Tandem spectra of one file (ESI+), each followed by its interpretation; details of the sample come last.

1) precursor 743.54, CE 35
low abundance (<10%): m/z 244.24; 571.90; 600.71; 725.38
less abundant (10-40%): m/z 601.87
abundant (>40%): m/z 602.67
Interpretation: Ion formula probably C41H77NO8P+. What was isolated is the M+1 isotope of that ion. RT 4881 s.

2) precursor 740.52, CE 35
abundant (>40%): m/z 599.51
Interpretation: Ion formula probably C41H75NO8P+. RT 4894 s.

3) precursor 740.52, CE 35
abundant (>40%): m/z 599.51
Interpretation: The ion is C41H75NO8P+. A better scan would help confirm this. Estimated probability 0.90. RT 4896 s.

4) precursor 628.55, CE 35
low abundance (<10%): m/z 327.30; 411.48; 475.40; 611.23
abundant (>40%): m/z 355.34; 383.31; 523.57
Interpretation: Ion formula probably C37H74NO6+. RT 4897 s.

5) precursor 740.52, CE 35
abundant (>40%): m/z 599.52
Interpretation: The ion is C41H75NO8P+. Class: Glycerophospholipids. A better scan would help confirm this. Estimated probability 0.90. RT 4898 s.

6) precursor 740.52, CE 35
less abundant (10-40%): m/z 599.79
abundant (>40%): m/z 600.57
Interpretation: Ion formula probably C41H75NO8P+. A better scan would help confirm this. Estimated probability 0.70. RT 4923 s.

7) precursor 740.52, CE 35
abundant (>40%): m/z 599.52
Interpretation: Ion formula probably C41H75NO8P+. A better scan would help confirm this. Estimated probability 0.70. RT 4924 s.

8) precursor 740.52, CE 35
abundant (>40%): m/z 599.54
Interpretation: Ion formula probably C41H75NO8P+. A better scan would help confirm this. Estimated probability 0.83. RT 4972 s.

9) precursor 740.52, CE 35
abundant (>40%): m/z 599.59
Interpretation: Ion formula probably C41H75NO8P+. A better scan would help confirm this. RT 4974 s.

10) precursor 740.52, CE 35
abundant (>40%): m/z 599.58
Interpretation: Ion formula probably C41H75NO8P+. A better scan would help confirm this. RT 5000 s.

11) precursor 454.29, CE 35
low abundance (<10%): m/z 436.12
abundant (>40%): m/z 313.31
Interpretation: Ion formula probably C21H45NO7P+. A better scan would help confirm this. Estimated probability 0.88. RT 5004 s.

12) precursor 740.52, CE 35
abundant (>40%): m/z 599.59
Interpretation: Ion formula probably C39H76NNaO8P+. Another ion of the same compound would help confirm this. RT 5022 s.

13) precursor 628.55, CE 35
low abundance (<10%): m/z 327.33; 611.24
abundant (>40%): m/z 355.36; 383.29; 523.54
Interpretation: Ion formula probably C37H74NO6+. A better scan would help confirm this. RT 5026 s.

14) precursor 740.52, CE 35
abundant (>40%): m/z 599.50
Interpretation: A weak lead: PE 34:1, C39H76NO8P, [M+Na]+. Another ion of the same compound would help confirm this. Estimated probability 0.67. RT 5074 s.

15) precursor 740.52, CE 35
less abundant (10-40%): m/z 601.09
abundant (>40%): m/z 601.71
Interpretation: Ion formula probably C39H76NNaO8P+. Another ion of the same compound would help confirm this. RT 5076 s.

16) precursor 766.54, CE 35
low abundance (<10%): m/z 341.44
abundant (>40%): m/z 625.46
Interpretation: Ion formula probably C43H77NO8P+. A better scan would help confirm this. Estimated probability 0.71. RT 5108 s.

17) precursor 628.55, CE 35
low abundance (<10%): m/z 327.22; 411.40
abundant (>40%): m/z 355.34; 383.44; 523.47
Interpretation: Ion formula probably C37H74NO6+. A better scan would help confirm this. RT 5128 s.

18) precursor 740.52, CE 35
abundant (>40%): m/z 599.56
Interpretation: A weak lead: PE 34:1, C39H76NO8P, [M+Na]+. Another ion of the same compound would help confirm this. Estimated probability 0.67. RT 5150 s.

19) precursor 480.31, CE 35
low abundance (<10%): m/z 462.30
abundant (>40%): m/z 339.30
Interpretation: Ion formula probably C23H47NO7P+. A better scan would help confirm this. RT 5153 s.

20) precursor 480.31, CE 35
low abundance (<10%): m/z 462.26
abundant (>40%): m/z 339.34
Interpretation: Ion formula probably C23H47NO7P+. A better scan would help confirm this. RT 5156 s.

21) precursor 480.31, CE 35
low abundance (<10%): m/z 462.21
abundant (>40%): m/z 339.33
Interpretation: Ion formula probably C23H47NO7P+. A better scan would help confirm this. RT 5178 s.

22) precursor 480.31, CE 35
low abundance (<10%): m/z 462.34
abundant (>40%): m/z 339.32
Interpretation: Ion formula probably C23H47NO7P+. A better scan would help confirm this. Estimated probability 0.70. RT 5180 s.

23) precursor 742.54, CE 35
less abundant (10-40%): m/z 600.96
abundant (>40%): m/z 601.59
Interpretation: Ion formula probably C41H77NO8P+. A better scan would help confirm this. RT 5199 s.

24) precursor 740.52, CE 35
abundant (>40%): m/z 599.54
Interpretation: Ion formula probably C41H75NO8P+. A better scan would help confirm this. Estimated probability 0.70. RT 5199 s.

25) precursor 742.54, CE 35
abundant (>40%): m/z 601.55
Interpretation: Ion formula probably C41H77NO8P+. A better scan would help confirm this. Estimated probability 0.70. RT 5201 s.

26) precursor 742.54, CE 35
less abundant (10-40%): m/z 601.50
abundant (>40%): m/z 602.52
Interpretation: Ion formula probably C41H77NO8P+. Estimated probability 0.72. RT 5208 s.

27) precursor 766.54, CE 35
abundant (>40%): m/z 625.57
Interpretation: Ion formula probably C43H77NO8P+. A better scan would help confirm this. Estimated probability 0.79. RT 5209 s.

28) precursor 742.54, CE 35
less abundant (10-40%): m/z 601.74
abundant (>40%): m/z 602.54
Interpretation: Ion formula probably C41H77NO8P+. A better scan would help confirm this. Estimated probability 0.70. RT 5212 s.

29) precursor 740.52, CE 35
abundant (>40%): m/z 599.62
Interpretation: Ion formula probably C39H76NNaO8P+. Another ion of the same compound would help confirm this. RT 5224 s.

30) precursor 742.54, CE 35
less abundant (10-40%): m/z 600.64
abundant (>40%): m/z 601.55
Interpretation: Ion formula probably C41H77NO8P+. Another ion of the same compound would help confirm this. Estimated probability 0.59. RT 5226 s.

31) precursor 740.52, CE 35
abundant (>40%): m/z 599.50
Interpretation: A weak lead: PE 34:1, C39H76NO8P, [M+Na]+. Another ion of the same compound would help confirm this. Estimated probability 0.64. RT 5226 s.

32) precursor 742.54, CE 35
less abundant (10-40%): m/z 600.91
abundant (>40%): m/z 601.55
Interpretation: Ion formula probably C41H77NO8P+. A better scan would help confirm this. Estimated probability 0.70. RT 5275 s.

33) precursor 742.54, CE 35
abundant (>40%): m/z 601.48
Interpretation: Ion formula probably C41H77NO8P+. A better scan would help confirm this. Estimated probability 0.70. RT 5277 s.

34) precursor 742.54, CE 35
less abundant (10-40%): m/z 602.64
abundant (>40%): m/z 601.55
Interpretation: Ion formula probably C41H77NO8P+. A better scan would help confirm this. Estimated probability 0.70. RT 5283 s.

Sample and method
Listed for the study as a whole: food metagenome, blank sample
Instrument: LTQ-FT (Thermo Fisher Scientific)
Sample: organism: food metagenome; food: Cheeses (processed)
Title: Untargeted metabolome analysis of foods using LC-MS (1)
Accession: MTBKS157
